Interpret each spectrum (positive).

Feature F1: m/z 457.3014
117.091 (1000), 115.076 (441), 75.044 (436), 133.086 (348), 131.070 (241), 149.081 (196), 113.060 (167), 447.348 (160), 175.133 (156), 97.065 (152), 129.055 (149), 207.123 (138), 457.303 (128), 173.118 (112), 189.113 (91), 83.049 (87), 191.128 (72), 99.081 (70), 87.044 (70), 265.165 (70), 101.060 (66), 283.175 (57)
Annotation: C21H45O10+; most likely C21H44O10 as [M+H]+. No structure assigned. RT = 5.2 min.
Fragment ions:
m/z 457.303 C21H45O10+ (precursor)
m/z 283.175 C12H27O7+ (loss of C9H18O3)
m/z 265.165 C12H25O6+ (loss of C9H20O4)
m/z 207.123 C9H19O5+
m/z 191.128 C9H19O4+
m/z 189.113 C9H17O4+
m/z 175.133 C9H19O3+
m/z 173.118 C9H17O3+
m/z 149.081 C6H13O4+
m/z 133.086 C6H13O3+
m/z 131.070 C6H11O3+
m/z 129.055 C6H9O3+
m/z 117.091 C6H13O2+
m/z 115.076 C6H11O2+
m/z 113.060 C6H9O2+
m/z 101.060 C5H9O2+
m/z 99.081 C6H11O+
m/z 97.065 C6H9O+
m/z 87.044 C4H7O2+
m/z 83.049 C5H7O+
m/z 75.044 C3H7O2+

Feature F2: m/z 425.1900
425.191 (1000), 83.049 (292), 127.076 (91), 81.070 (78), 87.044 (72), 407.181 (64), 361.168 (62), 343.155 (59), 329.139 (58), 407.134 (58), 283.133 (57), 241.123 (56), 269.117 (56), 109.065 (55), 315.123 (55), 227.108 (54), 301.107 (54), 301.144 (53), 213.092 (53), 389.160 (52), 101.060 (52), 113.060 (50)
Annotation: Small ions: 127.076 C7H11O2+, 113.060 C6H9O2+, 109.065 C7H9O+, 101.060 C5H9O2+, 87.044 C4H7O2+, 83.049 C5H7O+, 81.070 C6H9+. Formula: undetermined. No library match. RT = 5.2 min

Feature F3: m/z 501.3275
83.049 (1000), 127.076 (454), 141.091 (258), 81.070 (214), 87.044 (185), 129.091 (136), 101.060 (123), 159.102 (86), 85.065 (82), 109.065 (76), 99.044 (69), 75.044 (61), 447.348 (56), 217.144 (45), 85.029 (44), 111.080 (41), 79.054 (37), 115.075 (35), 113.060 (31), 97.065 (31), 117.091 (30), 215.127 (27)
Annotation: Best ion formula, uncertain: C23H49O11+. Another ion of the same compound would help confirm this. RT = 5.2 min.
Fragment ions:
m/z 217.144 C11H21O4+
m/z 159.102 C8H15O3+
m/z 141.091 C8H13O2+
m/z 129.091 C7H13O2+
m/z 127.076 C7H11O2+
m/z 111.080 C7H11O+
m/z 109.065 C7H9O+
m/z 101.060 C5H9O2+
m/z 99.044 C5H7O2+
m/z 87.044 C4H7O2+
m/z 85.065 C5H9O+
m/z 85.029 C4H5O2+
m/z 83.049 C5H7O+
m/z 81.070 C6H9+
m/z 75.044 C3H7O2+

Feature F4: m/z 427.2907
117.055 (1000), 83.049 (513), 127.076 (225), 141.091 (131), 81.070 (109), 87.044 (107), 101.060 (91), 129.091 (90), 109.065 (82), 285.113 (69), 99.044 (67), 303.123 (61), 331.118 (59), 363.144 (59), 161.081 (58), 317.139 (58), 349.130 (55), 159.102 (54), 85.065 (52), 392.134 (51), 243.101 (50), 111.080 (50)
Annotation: Best ion formula, uncertain: C20H43O9+. RT = 5.2 min.
Fragment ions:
m/z 161.081 C7H13O4+
m/z 159.102 C8H15O3+
m/z 141.091 C8H13O2+
m/z 129.091 C7H13O2+
m/z 127.076 C7H11O2+
m/z 117.055 C5H9O3+
m/z 111.080 C7H11O+
m/z 109.065 C7H9O+
m/z 101.060 C5H9O2+
m/z 99.044 C5H7O2+
m/z 87.044 C4H7O2+
m/z 85.065 C5H9O+
m/z 83.049 C5H7O+
m/z 81.070 C6H9+
Structure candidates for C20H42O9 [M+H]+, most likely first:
CCOC(COCC(OC)(OCC)C(C)(O)C(O)CC)(OC)C(C)(O)C(O)CC, p=0.13
none of these, p=0.87

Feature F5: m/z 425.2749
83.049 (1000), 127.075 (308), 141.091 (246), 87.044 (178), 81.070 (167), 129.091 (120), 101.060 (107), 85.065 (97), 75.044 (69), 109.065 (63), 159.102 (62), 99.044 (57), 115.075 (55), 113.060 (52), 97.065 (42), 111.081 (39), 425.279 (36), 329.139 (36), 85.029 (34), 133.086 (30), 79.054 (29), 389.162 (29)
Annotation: Best ion formula, uncertain: C20H41O9+. RT = 5.3 min.
Fragment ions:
m/z 425.279 C20H41O9+ (precursor)
m/z 159.102 C8H15O3+
m/z 141.091 C8H13O2+
m/z 129.091 C7H13O2+
m/z 127.075 C7H11O2+
m/z 115.075 C6H11O2+
m/z 113.060 C6H9O2+
m/z 109.065 C7H9O+
m/z 101.060 C5H9O2+
m/z 99.044 C5H7O2+
m/z 97.065 C6H9O+
m/z 87.044 C4H7O2+
m/z 85.065 C5H9O+
m/z 83.049 C5H7O+
m/z 81.070 C6H9+
m/z 75.044 C3H7O2+

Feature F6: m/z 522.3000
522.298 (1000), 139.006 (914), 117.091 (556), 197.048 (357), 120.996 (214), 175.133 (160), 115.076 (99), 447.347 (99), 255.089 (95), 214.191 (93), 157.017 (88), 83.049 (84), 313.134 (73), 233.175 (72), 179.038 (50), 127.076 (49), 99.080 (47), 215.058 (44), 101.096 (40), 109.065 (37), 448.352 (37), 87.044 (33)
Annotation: Tentative formulas, best first: C27H44N3O5S+, score 0.64. Under C27H44N3O5S+: fragments: 233.175 C12H25O4+, 214.191 C11H24N3O+, 197.048 C6H13O5S+, 179.038 C6H11O4S+, 175.133 C9H19O3+, 157.017 C3H9O5S+, 139.006 C3H7O4S+, 127.076 C7H11O2+, 120.996 C3H5O3S+, 117.091 C6H13O2+, 115.076 C6H11O2+, 109.065 C7H9O+, 101.096 C6H13O+, 99.080 C6H11O+, 83.049 C5H7O+. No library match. RT = 5.3 min

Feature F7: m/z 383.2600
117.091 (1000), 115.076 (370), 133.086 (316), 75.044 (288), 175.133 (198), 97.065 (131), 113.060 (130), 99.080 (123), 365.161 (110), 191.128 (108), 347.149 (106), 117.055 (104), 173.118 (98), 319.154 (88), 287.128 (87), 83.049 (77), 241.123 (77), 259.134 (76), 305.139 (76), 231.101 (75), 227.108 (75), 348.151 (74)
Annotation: Small ions: 173.118 C9H17O3+, 133.086 C6H13O3+, 117.091 C6H13O2+, 117.055 C5H9O3+, 115.076 C6H11O2+, 113.060 C6H9O2+, 99.080 C6H11O+, 97.065 C6H9O+, 83.049 C5H7O+, 75.044 C3H7O2+. Tentative formulas, best first: C25H35O3+, score 0.22. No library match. RT = 5.3 min

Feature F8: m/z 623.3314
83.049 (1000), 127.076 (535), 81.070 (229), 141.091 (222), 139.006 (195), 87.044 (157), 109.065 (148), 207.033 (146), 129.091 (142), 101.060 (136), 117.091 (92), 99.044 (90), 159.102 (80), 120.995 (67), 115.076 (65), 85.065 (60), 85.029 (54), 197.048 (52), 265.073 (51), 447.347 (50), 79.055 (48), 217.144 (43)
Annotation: Small ions: 159.102 C8H15O3+, 141.091 C8H13O2+, 129.091 C7H13O2+, 127.076 C7H11O2+, 117.091 C6H13O2+, 115.076 C6H11O2+, 109.065 C7H9O+, 101.060 C5H9O2+, 99.044 C5H7O2+, 87.044 C4H7O2+, 85.065 C5H9O+, 85.029 C4H5O2+, 83.049 C5H7O+, 81.070 C6H9+. Formula: undetermined. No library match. RT = 5.3 min

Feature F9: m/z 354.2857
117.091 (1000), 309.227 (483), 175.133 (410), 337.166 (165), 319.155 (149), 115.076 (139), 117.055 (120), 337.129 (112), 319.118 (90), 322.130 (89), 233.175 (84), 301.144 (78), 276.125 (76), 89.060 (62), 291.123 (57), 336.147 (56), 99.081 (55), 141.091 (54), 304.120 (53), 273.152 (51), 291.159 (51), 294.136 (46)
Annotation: C17H40NO6+; most likely C17H36O6 as [M+NH4]+. No structure assigned. Likely class: Organooxygen compounds. RT = 5.5 min.
Fragment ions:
m/z 309.227 C15H33O6+ (loss of C2H7N)
m/z 175.133 C9H19O3+ (loss of C8H21NO3)
m/z 141.091 C8H13O2+
m/z 117.091 C6H13O2+
m/z 117.055 C5H9O3+
m/z 115.076 C6H11O2+
m/z 99.081 C6H11O+
m/z 89.060 C4H9O2+
Structure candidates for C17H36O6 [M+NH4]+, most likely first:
CCOCC(C)OCC(C)OCC(C)OCC(C)OCC(C)O, p=0.43
CCOC(C)COC(C)COC(C)COC(C)COC(C)CO, p=0.11
CCOCCCOCCCOCCCOCCCOCCCO (in silico), p=0.03
none of these, p=0.43

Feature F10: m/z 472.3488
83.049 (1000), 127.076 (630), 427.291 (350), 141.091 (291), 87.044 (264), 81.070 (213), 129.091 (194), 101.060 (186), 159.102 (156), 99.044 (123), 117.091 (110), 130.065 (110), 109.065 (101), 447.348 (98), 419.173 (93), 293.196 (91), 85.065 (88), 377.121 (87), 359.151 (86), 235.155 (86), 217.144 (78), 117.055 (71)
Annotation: Best ion formula, uncertain: C22H50NO9+. RT = 5.5 min.
Fragment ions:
m/z 427.291 C20H43O9+ (loss of C2H7N)
m/z 235.155 C11H23O5+
m/z 217.144 C11H21O4+
m/z 159.102 C8H15O3+
m/z 141.091 C8H13O2+
m/z 129.091 C7H13O2+
m/z 127.076 C7H11O2+
m/z 117.091 C6H13O2+
m/z 117.055 C5H9O3+
m/z 109.065 C7H9O+
m/z 101.060 C5H9O2+
m/z 99.044 C5H7O2+
m/z 87.044 C4H7O2+
m/z 85.065 C5H9O+
m/z 83.049 C5H7O+
m/z 81.070 C6H9+

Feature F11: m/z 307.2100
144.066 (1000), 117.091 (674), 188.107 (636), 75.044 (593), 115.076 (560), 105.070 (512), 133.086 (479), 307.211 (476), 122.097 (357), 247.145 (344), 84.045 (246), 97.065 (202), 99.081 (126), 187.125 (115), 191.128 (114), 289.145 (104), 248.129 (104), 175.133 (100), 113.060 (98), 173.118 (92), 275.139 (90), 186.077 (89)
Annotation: Small ions: 173.118 C9H17O3+, 133.086 C6H13O3+, 122.097 C8H12N+, 117.091 C6H13O2+, 115.076 C6H11O2+, 105.070 C8H9+, 99.081 C6H11O+, 97.065 C6H9O+, 84.045 C4H6NO+, 75.044 C3H7O2+. Formula: undetermined. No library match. RT = 5.5 min

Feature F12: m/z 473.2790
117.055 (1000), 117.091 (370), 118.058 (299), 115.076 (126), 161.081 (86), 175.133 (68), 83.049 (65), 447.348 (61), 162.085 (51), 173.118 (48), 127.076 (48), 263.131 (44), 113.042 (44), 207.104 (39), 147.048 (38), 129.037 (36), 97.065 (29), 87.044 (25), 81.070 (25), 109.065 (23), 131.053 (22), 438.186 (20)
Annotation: Small ions: 161.081 C7H13O4+, 117.091 C6H13O2+, 117.055 C5H9O3+, 115.076 C6H11O2+, 83.049 C5H7O+. Formula: undetermined. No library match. RT = 5.6 min

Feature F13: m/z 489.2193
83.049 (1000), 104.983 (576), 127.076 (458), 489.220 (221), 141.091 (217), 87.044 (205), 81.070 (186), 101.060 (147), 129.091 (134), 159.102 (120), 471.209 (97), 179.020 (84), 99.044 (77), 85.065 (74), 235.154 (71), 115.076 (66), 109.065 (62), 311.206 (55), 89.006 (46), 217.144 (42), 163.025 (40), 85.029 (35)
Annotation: Tentative formulas, best first: C20H41O9S2+, score 0.85. The first would be C20H40O9S2 as [M+H]+. Under C20H41O9S2+: peaks explained: 471.209 C20H39O8S2+, 311.206 C14H31O7+, 235.154 C11H23O5+, 217.144 C11H21O4+, 159.102 C8H15O3+, 141.091 C8H13O2+, 129.091 C7H13O2+, 127.076 C7H11O2+, 115.076 C6H11O2+, 109.065 C7H9O+, 101.060 C5H9O2+, 99.044 C5H7O2+, 89.006 C3H5OS+, 87.044 C4H7O2+, 85.065 C5H9O+, 83.049 C5H7O+, 81.070 C6H9+. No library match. RT = 5.8 min

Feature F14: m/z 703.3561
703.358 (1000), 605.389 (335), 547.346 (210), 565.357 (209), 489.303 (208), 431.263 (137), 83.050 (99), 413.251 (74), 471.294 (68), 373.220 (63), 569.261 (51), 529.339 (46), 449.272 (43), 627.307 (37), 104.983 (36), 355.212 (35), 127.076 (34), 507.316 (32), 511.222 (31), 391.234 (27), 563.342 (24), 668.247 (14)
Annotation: Small ions: 127.076 C7H11O2+, 83.050 C5H7O+. Formula: undetermined. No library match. RT = 5.8 min

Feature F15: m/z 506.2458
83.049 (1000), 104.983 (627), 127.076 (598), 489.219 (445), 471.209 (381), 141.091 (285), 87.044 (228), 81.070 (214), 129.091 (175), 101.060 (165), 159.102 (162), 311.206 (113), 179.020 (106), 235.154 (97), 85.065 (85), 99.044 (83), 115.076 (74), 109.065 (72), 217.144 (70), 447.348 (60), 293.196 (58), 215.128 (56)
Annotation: Best ion formula, uncertain: C20H44NO9S2+. RT = 5.8 min.
Fragment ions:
m/z 489.219 C20H41O9S2+ (loss of NH3)
m/z 471.209 C20H39O8S2+ (loss of H2O + NH3)
m/z 311.206 C14H31O7+ (loss of C6H13NO2S2)
m/z 293.196 C14H29O6+
m/z 235.154 C11H23O5+
m/z 217.144 C11H21O4+
m/z 215.128 C11H19O4+
m/z 159.102 C8H15O3+
m/z 141.091 C8H13O2+
m/z 129.091 C7H13O2+
m/z 127.076 C7H11O2+
m/z 115.076 C6H11O2+
m/z 109.065 C7H9O+
m/z 101.060 C5H9O2+
m/z 99.044 C5H7O2+
m/z 87.044 C4H7O2+
m/z 85.065 C5H9O+
m/z 83.049 C5H7O+
m/z 81.070 C6H9+

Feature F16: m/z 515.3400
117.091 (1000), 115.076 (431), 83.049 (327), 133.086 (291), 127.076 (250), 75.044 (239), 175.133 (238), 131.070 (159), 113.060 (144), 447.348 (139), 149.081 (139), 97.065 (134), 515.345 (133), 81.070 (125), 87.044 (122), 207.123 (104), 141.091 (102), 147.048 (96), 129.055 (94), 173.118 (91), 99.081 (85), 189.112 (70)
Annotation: Small ions: 173.118 C9H17O3+, 149.081 C6H13O4+, 141.091 C8H13O2+, 133.086 C6H13O3+, 131.070 C6H11O3+, 129.055 C6H9O3+, 127.076 C7H11O2+, 117.091 C6H13O2+, 115.076 C6H11O2+, 113.060 C6H9O2+, 99.081 C6H11O+, 97.065 C6H9O+, 87.044 C4H7O2+, 83.049 C5H7O+, 81.070 C6H9+, 75.044 C3H7O2+. Tentative formulas, best first: C28H51O6S+, score 0.10. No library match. RT = 5.8 min

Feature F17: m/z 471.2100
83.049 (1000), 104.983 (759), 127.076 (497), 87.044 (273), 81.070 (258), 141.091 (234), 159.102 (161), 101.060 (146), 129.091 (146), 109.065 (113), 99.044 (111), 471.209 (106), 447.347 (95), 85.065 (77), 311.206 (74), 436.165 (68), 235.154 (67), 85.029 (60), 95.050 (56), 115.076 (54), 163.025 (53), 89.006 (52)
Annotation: Small ions: 159.102 C8H15O3+, 141.091 C8H13O2+, 129.091 C7H13O2+, 127.076 C7H11O2+, 115.076 C6H11O2+, 109.065 C7H9O+, 101.060 C5H9O2+, 99.044 C5H7O2+, 95.050 C6H7O+, 87.044 C4H7O2+, 85.065 C5H9O+, 85.029 C4H5O2+, 83.049 C5H7O+, 81.070 C6H9+. Formula: undetermined. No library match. RT = 5.9 min

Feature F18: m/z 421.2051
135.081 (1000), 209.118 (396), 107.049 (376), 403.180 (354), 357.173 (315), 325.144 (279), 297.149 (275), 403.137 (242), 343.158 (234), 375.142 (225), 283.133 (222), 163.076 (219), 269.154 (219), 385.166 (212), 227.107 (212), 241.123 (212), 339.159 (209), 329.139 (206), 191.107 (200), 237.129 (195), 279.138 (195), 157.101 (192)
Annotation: Losses from the precursor: C6H6 to 343.158. Tentative formulas, best first: C23H33O5S+, score 0.57. Under C23H33O5S+: fragments: 357.173 C18H29O5S+, 343.158 C17H27O5S+, 339.159 C21H23O4+, 329.139 C19H21O5+, 325.144 C20H21O4+, 297.149 C19H21O3+, 283.133 C18H19O3+, 269.154 C18H21O2+, 241.123 C16H17O2+, 227.107 C15H15O2+, 209.118 C12H17O3+, 191.107 C12H15O2+, 163.076 C10H11O2+, 157.101 C12H13+, 135.081 C9H11O+, 107.049 C7H7O+. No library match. RT = 5.9 min

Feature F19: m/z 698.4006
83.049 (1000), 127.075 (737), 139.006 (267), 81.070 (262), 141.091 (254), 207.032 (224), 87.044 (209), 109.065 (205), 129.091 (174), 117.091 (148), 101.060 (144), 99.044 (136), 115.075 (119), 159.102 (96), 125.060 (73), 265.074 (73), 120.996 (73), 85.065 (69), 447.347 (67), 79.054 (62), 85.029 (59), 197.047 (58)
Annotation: Small ions: 159.102 C8H15O3+, 141.091 C8H13O2+, 129.091 C7H13O2+, 127.075 C7H11O2+, 125.060 C7H9O2+, 117.091 C6H13O2+, 115.075 C6H11O2+, 109.065 C7H9O+, 101.060 C5H9O2+, 99.044 C5H7O2+, 87.044 C4H7O2+, 85.065 C5H9O+, 85.029 C4H5O2+, 83.049 C5H7O+, 81.070 C6H9+, 79.054 C6H7+. Formula: undetermined. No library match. RT = 5.9 min

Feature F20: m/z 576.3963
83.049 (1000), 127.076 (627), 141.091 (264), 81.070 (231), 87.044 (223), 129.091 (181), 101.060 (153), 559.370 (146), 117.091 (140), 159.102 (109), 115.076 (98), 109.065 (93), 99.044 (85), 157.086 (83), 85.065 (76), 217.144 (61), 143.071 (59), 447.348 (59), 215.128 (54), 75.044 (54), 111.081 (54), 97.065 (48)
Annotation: C26H58NO12+; most likely C26H54O12 as [M+NH4]+. No structure assigned. RT = 5.9 min.
Fragment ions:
m/z 559.370 C26H55O12+ (loss of NH3)
m/z 217.144 C11H21O4+
m/z 215.128 C11H19O4+
m/z 159.102 C8H15O3+
m/z 157.086 C8H13O3+
m/z 143.071 C7H11O3+
m/z 141.091 C8H13O2+
m/z 129.091 C7H13O2+
m/z 127.076 C7H11O2+
m/z 117.091 C6H13O2+
m/z 115.076 C6H11O2+
m/z 111.081 C7H11O+
m/z 109.065 C7H9O+
m/z 101.060 C5H9O2+
m/z 99.044 C5H7O2+
m/z 97.065 C6H9O+
m/z 87.044 C4H7O2+
m/z 85.065 C5H9O+
m/z 83.049 C5H7O+
m/z 81.070 C6H9+
m/z 75.044 C3H7O2+

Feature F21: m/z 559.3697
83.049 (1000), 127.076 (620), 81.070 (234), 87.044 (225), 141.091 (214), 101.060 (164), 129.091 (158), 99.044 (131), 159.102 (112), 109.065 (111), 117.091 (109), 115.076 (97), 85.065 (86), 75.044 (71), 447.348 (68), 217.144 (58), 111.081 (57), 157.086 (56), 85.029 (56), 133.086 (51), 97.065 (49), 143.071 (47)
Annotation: Best ion formula, uncertain: C26H55O12+. Another ion of the same compound would help confirm this. RT = 5.9 min.
Fragment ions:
m/z 217.144 C11H21O4+
m/z 159.102 C8H15O3+
m/z 157.086 C8H13O3+
m/z 143.071 C7H11O3+
m/z 141.091 C8H13O2+
m/z 133.086 C6H13O3+
m/z 129.091 C7H13O2+
m/z 127.076 C7H11O2+
m/z 117.091 C6H13O2+
m/z 115.076 C6H11O2+
m/z 111.081 C7H11O+
m/z 109.065 C7H9O+
m/z 101.060 C5H9O2+
m/z 99.044 C5H7O2+
m/z 97.065 C6H9O+
m/z 87.044 C4H7O2+
m/z 85.065 C5H9O+
m/z 85.029 C4H5O2+
m/z 83.049 C5H7O+
m/z 81.070 C6H9+
m/z 75.044 C3H7O2+

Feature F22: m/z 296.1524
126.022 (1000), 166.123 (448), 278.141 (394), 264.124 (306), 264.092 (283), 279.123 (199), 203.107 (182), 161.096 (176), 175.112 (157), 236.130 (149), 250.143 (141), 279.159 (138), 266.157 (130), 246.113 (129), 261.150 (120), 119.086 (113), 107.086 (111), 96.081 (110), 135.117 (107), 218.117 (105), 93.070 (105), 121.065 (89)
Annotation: Losses from the precursor: H2O to 278.141. Small ions: 166.123 C10H16NO+, 135.117 C10H15+, 121.065 C8H9O+, 119.086 C9H11+, 107.086 C8H11+, 96.081 C6H10N+, 93.070 C7H9+. Formula: undetermined. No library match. RT = 6.0 min

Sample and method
Source given for the study: environmental samples
MS platform: Q Exactive
Run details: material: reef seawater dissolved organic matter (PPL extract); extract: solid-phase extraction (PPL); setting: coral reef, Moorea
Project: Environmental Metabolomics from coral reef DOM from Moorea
